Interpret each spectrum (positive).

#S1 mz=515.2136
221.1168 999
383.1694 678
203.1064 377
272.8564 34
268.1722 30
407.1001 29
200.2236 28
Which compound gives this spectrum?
Ion formula probably C24H35O12+. Retention 4.0 min.
Fragment ions: m/z 203.1064 C13H15O2+; m/z 221.1168 C13H17O3+; m/z 383.1694 C19H27O8+
Ranked candidates for C24H34O12 [M+H]+: C=C(C)C(O)Cc1cc(C(C)=O)ccc1OC1OC(CO)C(O)C(OC2OCC(O)C(O)C2O)C1O (0.06); CC(=O)c1ccc2c(c1)CC(C(C)COC1OC(COC3OCC(O)(CO)C3O)C(O)C(O)C1O)O2 (in silico) (0.04); none of these (0.90)

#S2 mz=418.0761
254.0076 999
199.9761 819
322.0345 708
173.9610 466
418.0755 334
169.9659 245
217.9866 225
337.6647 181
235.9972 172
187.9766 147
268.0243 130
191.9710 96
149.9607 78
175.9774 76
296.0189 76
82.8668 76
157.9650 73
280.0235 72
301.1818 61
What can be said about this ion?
Likely iron adduct ion: FeC12H26O12+. Retention 1.9 min.

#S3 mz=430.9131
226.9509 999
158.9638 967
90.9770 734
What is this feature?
Reads as inorganic or metal-containing ion. Retention 1.8 min.

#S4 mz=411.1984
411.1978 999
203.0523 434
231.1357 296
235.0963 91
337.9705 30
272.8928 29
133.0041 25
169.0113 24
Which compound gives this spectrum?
Ion formula probably C19H32NaO8+. Retention 3.8 min.
Fragment ions: m/z 169.0113 C5H6NaO5+; m/z 203.0523 C6H12NaO6+; m/z 231.1357 C13H20NaO2+; m/z 411.1978 C19H32NaO8+ precursor
Ranked candidates for C19H32O8 [M+Na]+: Rehmaionoside C, CC(=O)C=CC1(O)C(C)(C)CCCC1(C)OC1OC(CO)C(O)C(O)C1O (0.11); icariside B5, CC1=CC(=O)CC(C)(C)C1(O)CCC(C)OC1OC(CO)C(O)C(O)C1O (0.07); CC(=O)CCC1=C(C)C(OC2OC(CO)C(O)C(O)C2O)C(O)CC1(C)C (0.04); none of these (0.78)

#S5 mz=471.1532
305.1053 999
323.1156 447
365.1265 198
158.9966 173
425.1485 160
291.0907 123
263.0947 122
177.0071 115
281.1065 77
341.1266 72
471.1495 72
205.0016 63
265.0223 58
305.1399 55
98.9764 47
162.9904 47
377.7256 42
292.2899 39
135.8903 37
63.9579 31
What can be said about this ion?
Likely iron adduct ion: FeC18H31N4O7+. Retention 3.9 min.

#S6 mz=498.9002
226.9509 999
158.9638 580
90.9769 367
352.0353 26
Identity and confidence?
Likely salt cluster ion: C7H3O10F6Na6+. Retention 1.8 min.

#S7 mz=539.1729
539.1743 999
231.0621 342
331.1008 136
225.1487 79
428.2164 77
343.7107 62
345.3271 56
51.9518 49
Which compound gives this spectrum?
Ion formula probably C23H32NaO13+. Retention 4.0 min.
Fragment ions: m/z 225.1487 C13H21O3+; m/z 231.0621 C11H12NaO4+; m/z 331.1008 C12H20NaO9+; m/z 539.1743 C23H32NaO13+ precursor
Ranked candidates for C23H32O13 [M+Na]+: C=CC(=O)c1c(OC)cc(OC2OC(COC3OC(C)C(O)C(O)C3O)C(O)C(O)C2O)cc1OC (0.11); none of these (0.89)

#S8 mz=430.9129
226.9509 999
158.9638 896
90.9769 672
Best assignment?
Reads as inorganic or metal-containing ion. Retention 1.8 min.

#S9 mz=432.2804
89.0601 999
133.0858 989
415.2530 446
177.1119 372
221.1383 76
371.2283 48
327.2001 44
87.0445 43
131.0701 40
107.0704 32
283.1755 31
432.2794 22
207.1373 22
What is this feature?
Likely Nonaethylene glycol, OCCOCCOCCOCCOCCOCCOCCOCCOCCO (C18H38O10, [M+NH4]+). Class: Organooxygen compounds. Retention 3.9 min.
Fragment ions: m/z 87.0445 C4H7O2+; m/z 89.0601 C4H9O2+ (piece *CCOCCO); m/z 133.0858 C6H13O3+ (piece *CCOCCOCCO); m/z 177.1119 C8H17O4+ (piece *CCOCCOCCOCCO); m/z 221.1383 C10H21O5+ (piece *CCOCCOCCOCCOCCO); m/z 327.2001 C14H31O8+ (piece *OCCOCCOCCOCCOCCOCCOCCO); m/z 371.2283 C16H35O9+ (piece *OCCOCCOCCOCCOCCOCCOCCOCCO); m/z 415.2530 C18H39O10+; m/z 432.2794 C18H42NO10+ precursor
Ranked candidates for C18H38O10 [M+NH4]+: Nonaethylene glycol, OCCOCCOCCOCCOCCOCCOCCOCCOCCO (0.88); none of these (0.12)

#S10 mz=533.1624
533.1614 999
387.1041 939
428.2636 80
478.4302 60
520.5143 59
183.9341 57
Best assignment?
Ion formula probably C24H30NaO12+. Retention 3.8 min.
Fragment ions: m/z 387.1041 C18H20NaO8+; m/z 533.1614 C24H30NaO12+ precursor

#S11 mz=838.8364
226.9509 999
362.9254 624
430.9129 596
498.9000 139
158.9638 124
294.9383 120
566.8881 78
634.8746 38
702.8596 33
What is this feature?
Likely salt cluster ion: C12H8O20F6Na11+. Retention 1.8 min.

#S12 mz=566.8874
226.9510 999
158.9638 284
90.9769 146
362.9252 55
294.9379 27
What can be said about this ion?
Reads as inorganic or metal-containing ion. Retention 1.8 min.

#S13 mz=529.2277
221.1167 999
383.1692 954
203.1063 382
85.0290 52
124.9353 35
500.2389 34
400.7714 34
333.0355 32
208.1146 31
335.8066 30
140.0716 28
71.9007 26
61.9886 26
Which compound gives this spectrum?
C25H37O12+; most likely C25H36O12 as [M+H]+. No structure assigned. Retention 4.0 min.
Fragment ions: m/z 85.0290 C4H5O2+; m/z 203.1063 C13H15O2+; m/z 221.1167 C13H17O3+; m/z 383.1692 C19H27O8+

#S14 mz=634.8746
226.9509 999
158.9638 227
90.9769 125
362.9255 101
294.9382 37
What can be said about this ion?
Reads as inorganic or metal-containing ion. Retention 1.8 min.

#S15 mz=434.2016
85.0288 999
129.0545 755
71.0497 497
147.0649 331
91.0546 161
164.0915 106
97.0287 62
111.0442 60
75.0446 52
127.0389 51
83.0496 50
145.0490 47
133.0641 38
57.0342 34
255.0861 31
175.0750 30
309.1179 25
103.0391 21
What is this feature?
Tentatively CC1OC(OC2C(OCc3ccccc3)OC(CO)C(O)C2O)C(O)C(O)C1O or a related isomer (C19H28O10, [M+NH4]+). Retention 3.9 min.
Fragment ions: m/z 71.0497 C4H7O+; m/z 75.0446 C3H7O2+; m/z 83.0496 C5H7O+; m/z 85.0288 C4H5O2+; m/z 91.0546 C7H7+; m/z 97.0287 C5H5O2+; m/z 111.0442 C6H7O2+; m/z 127.0389 C6H7O3+; m/z 129.0545 C6H9O3+; m/z 145.0490 C6H9O4+; m/z 147.0649 C6H11O4+; m/z 164.0915 C6H14NO4+
Ranked candidates for C19H28O10 [M+NH4]+: hydrangeifolin I, CC1OC(OCC2OC(OCc3ccccc3)C(O)C(O)C2O)C(O)C(O)C1O (0.15); CC1OC(OC2C(OCc3ccccc3)OC(CO)C(O)C2O)C(O)C(O)C1O (0.12); none of these (0.73)

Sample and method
Organism or sample type: Phormium tenax
Instrument: Orbitrap Fusion
This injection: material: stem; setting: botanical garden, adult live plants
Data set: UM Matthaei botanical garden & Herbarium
Tags: Plant peptides
Accession: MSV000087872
